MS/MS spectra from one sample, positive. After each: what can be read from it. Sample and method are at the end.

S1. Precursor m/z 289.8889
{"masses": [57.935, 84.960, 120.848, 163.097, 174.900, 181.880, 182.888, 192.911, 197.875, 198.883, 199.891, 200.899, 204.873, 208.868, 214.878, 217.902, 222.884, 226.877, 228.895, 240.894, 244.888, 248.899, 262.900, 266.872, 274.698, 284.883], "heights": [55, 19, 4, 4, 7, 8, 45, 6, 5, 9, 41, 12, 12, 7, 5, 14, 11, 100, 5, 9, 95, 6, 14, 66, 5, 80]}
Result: Reads as inorganic or metal-containing ion. tR 509 s.

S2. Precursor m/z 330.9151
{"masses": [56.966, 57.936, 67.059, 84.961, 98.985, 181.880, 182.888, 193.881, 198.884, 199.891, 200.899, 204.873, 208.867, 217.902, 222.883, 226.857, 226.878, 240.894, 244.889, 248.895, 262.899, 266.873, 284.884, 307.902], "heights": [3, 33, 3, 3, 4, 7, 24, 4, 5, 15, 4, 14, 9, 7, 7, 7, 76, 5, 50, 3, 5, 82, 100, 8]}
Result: Reads as inorganic or metal-containing ion. tR 509 s.

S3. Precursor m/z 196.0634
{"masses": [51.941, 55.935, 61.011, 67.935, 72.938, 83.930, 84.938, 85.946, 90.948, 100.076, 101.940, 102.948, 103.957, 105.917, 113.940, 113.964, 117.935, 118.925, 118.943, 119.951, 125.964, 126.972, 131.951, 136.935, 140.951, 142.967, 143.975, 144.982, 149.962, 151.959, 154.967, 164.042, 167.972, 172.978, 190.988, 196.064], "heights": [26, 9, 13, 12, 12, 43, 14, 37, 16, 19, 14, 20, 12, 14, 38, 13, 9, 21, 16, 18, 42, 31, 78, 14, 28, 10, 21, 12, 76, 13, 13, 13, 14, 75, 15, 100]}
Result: Reads as inorganic or metal-containing ion. tR 511 s.

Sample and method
MS platform: LTQ Orbitrap
Preparation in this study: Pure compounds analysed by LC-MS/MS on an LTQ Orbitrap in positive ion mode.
Sample metadata: run type: standard; method: LTQ Orbitrap, positive mode; material: pure plant-isolated natural compound
Study: MSMS-Chooser-[PF078-Stds-01]
MassIVE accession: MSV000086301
